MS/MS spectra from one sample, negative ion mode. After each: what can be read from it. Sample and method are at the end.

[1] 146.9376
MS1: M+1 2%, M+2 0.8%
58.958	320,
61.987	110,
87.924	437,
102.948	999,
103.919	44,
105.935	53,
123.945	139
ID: Likely inorganic or metal-containing ion. Estimated probability 0.80. Retention time: 2 s. Collision energy 30.

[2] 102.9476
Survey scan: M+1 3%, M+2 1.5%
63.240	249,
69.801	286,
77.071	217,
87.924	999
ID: Likely inorganic or metal-containing ion. A better scan would help confirm this. Estimated probability 0.78. Retention time: 6 s. Collision energy 30.

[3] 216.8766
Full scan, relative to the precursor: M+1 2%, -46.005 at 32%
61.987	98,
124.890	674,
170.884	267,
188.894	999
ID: Likely inorganic or metal-containing ion. Estimated probability 0.80. Retention time: 2 s. Collision energy 30.

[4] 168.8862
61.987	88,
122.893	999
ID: Likely inorganic or metal-containing ion. Estimated probability 0.80. Retention time: 4 s. Collision energy 30.

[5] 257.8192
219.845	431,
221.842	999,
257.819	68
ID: Likely inorganic or metal-containing ion. A better scan would help confirm this. Estimated probability 0.78. Retention time: 9 s. Collision energy 30.

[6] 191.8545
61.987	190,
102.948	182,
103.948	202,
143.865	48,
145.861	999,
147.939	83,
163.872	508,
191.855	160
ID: Likely inorganic or metal-containing ion. Estimated probability 0.80. Retention time: 3 s. Collision energy 30.

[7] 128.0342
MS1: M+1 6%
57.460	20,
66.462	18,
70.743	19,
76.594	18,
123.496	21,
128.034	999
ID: Ion formula probably C5H6NO3-. A better scan would help confirm this. Retention time: 12 s. Collision energy 30.

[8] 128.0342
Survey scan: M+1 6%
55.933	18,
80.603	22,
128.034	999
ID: Ion formula probably C5H6NO3-. A better scan would help confirm this. Retention time: 8 s. Collision energy 30.

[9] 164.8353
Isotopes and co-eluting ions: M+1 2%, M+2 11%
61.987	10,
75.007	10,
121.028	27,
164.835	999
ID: Likely inorganic or metal-containing ion. A better scan would help confirm this. Estimated probability 0.78. Retention time: 10 s. Collision energy 30.

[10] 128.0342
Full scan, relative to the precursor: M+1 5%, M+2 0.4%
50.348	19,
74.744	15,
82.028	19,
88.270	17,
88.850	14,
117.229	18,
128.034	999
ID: Ion formula probably C5H6NO3-. A better scan would help confirm this. Retention time: 5 s. Collision energy 30.

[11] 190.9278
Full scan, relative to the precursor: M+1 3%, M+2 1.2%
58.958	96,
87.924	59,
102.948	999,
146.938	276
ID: Likely inorganic or metal-containing ion. Estimated probability 0.80. Retention time: 1 s. Collision energy 30.

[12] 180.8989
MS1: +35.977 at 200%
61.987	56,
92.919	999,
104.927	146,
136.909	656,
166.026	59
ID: Likely inorganic or metal-containing ion. Estimated probability 0.80. Retention time: 3 s. Collision energy 30.

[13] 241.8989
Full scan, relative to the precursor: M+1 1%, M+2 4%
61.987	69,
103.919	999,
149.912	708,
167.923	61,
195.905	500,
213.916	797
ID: Likely inorganic or metal-containing ion. Estimated probability 0.80. Retention time: 2 s. Collision energy 30.

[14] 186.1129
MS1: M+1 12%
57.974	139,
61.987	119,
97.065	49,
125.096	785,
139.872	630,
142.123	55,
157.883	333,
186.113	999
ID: The ion is C9H16NO3-. Retention time: 4 s. Collision energy 30.

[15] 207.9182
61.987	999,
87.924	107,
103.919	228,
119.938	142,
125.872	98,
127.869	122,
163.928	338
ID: Likely inorganic or metal-containing ion. Estimated probability 0.80. Retention time: 3 s. Collision energy 30.

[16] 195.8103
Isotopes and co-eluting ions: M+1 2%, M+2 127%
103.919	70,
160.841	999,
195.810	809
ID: Likely inorganic or metal-containing ion. Estimated probability 0.80. Retention time: 10 s. Collision energy 30.

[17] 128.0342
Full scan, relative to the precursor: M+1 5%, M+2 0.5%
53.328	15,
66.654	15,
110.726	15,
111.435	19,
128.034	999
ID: Ion formula probably C5H6NO3-. A better scan would help confirm this. Retention time: 1 s. Collision energy 30.

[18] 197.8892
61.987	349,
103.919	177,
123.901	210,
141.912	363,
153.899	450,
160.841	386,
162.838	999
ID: Likely inorganic or metal-containing ion. Estimated probability 0.80. Retention time: 3 s. Collision energy 30.

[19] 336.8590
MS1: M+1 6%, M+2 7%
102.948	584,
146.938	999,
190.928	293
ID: Likely inorganic or metal-containing ion. Estimated probability 0.80. Retention time: 3 s. Collision energy 30.

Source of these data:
Organism or sample type: Arabidopsis thaliana
Instrument: Thermo Q Exactive HF hybrid Orbitrap
Preparation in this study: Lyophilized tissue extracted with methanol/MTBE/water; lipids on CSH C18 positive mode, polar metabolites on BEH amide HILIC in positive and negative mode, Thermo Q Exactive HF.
Material: plant tissue
Method: HILIC amide, negative mode
Project: Arabidopsis Nit1 knockout metabolomics
